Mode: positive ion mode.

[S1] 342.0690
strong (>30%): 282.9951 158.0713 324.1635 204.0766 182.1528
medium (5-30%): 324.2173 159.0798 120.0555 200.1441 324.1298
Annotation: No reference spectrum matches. Formula: undetermined. Mass differences fit C3H9N to 282.9951. Low-mass fragments fit 120.0555 C6H6N3+. RT 3.9 min.

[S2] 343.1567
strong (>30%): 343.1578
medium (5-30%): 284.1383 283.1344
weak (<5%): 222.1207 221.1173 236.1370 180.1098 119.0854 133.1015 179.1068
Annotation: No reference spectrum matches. Formula: undetermined. Mass differences fit C2H4O2 to 283.1344. Low-mass fragments fit 119.0854 C9H11+. RT 4.0 min.

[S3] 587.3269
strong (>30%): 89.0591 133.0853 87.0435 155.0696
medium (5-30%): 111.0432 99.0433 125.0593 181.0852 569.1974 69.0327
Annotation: Assigned ions: 155.0696 C8H11O3+, 133.0853 C6H13O3+, 111.0432 C6H7O2+, 99.0433 C5H7O2+, 89.0591 C4H9O2+, 87.0435 C4H7O2+. C26H51O14+; most likely C26H50O14 as [M+H]+. No structure assigned. Confidence 0.87. RT 4.1 min.
Candidates for C26H50O14 [M+H]+, with the chance of each: OCCOCCOCCOCCOCCOC1COC2C(OCCOCCOCCOCCOCCO)COC12 (in silico) (9%); O=C(CCCCC(=O)OCCOCCOCCOCCOCCO)OCCOCCOCCOCCOCCO (in silico) (4%); not listed (87%)

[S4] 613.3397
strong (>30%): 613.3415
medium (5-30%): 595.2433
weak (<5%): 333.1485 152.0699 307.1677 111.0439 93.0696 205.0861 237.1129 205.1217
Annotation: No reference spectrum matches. Formula: undetermined. Low-mass fragments fit 152.0699 C8H10NO2+, 111.0439 C6H7O2+, 93.0696 C7H9+. RT 4.3 min.

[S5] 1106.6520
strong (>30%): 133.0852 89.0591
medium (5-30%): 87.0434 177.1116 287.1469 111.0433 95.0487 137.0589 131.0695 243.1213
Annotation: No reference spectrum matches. Formula: undetermined. Low-mass fragments fit 133.0852 C6H13O3+, 111.0433 C6H7O2+, 95.0487 C6H7O+, 89.0591 C4H9O2+, 87.0434 C4H7O2+. Possible markers: 133.0852 (polyethylene glycol unit), 89.0591 (polyethylene glycol unit). RT 4.7 min.

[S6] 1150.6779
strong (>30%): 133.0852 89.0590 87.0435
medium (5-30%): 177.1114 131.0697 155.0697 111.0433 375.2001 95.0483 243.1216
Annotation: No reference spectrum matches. Formula: undetermined. Low-mass fragments fit 155.0697 C8H11O3+, 133.0852 C6H13O3+, 131.0697 C6H11O3+, 89.0590 C4H9O2+, 87.0435 C4H7O2+. Possible markers: 133.0852 (polyethylene glycol unit), 89.0590 (polyethylene glycol unit). RT 4.8 min.

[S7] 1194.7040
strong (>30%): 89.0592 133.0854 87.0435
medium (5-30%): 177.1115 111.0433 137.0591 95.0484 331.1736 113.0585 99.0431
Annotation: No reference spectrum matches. Formula: undetermined. Low-mass fragments fit 137.0591 C8H9O2+, 133.0854 C6H13O3+, 111.0433 C6H7O2+, 89.0592 C4H9O2+, 87.0435 C4H7O2+. Possible markers: 133.0854 (polyethylene glycol unit), 89.0592 (polyethylene glycol unit). RT 4.9 min.

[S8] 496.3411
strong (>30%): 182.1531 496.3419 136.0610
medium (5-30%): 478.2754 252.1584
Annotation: Best ion formula, uncertain: C31H46NO4+. This spectrum alone may not be enough to confirm it. Confidence 0.63. RT 6.8 min.

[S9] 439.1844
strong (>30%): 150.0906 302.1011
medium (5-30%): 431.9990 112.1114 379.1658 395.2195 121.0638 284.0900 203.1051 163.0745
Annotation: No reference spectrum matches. Formula: undetermined. Low-mass fragments fit 150.0906 C9H12NO+, 121.0638 C8H9O+, 112.1114 C7H14N+. RT 6.8 min.

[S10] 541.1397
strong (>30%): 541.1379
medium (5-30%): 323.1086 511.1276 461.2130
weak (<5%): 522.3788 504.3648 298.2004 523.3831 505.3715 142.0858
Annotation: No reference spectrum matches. Formula: undetermined. Mass differences fit CH2O to 511.1276. Low-mass fragments fit 142.0858 C7H12NO2+. RT 7.1 min.

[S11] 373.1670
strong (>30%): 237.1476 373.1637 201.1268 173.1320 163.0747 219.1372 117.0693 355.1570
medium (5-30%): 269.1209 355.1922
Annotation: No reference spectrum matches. Ranked ion formulas (unconfirmed): C18H29O6S+ (score 0.22, explains 68%). Low-mass fragments fit 173.1320 C13H17+, 117.0693 C9H9+. RT 7.5 min.

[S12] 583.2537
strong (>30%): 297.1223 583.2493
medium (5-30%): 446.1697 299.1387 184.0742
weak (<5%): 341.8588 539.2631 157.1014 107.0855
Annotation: Peaks explained: 539.2631 C32H35N4O4+, 446.1697 C25H24N3O5+, 297.1223 C17H17N2O3+, 184.0742 C12H10NO+. C33H35N4O6+; most likely C33H34N4O6 as [M+H]+. No structure assigned. Confidence 0.79. RT 7.8 min.

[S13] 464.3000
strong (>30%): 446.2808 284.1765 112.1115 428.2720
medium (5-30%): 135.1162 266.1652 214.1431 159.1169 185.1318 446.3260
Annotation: Best ion formula, uncertain: C26H42NO6+. Confidence 0.84. RT 8.5 min.

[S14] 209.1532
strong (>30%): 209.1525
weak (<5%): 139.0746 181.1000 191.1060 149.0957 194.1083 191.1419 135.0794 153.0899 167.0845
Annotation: Assigned ions: 149.0957 C10H13O+, 139.0746 C8H11O2+. C13H21O2+; most likely C13H20O2 as [M+H]+. No structure assigned. Confidence 0.82. RT 8.7 min.

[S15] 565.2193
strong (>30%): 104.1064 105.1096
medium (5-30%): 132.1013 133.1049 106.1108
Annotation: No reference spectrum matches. Formula: undetermined. Low-mass fragments fit 132.1013 C6H14NO2+, 104.1064 C5H14NO+. Possible markers: 104.1064 (choline). RT 9.1 min.

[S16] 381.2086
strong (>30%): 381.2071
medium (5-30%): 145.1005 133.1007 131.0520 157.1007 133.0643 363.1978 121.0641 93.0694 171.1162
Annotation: Fragment formulas: 363.1978 C21H31O3S+, 157.1007 C12H13+, 145.1005 C11H13+, 133.1007 C10H13+, 133.0643 C9H9O+, 131.0520 C6H11OS+. Best ion formula, uncertain: C21H33O4S+. Confidence 0.63. RT 9.4 min.

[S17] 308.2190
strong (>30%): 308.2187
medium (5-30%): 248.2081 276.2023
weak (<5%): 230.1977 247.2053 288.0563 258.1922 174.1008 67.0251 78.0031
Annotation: Best ion formula, uncertain: C16H31NNaO3+. Another ion of the same compound would help confirm this. RT 10.0 min.

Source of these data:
Source given for the study: environmental samples
Mass spectrometer: LTQ Orbitrap Elite
Preparation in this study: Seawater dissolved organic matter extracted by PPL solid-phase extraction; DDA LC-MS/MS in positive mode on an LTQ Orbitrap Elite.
This injection: material: seawater dissolved organic matter; method: positive mode DDA LC-MS/MS, LTQ Orbitrap Elite; setting: coastal pier, diel sampling; extract: PPL solid-phase extraction
Project: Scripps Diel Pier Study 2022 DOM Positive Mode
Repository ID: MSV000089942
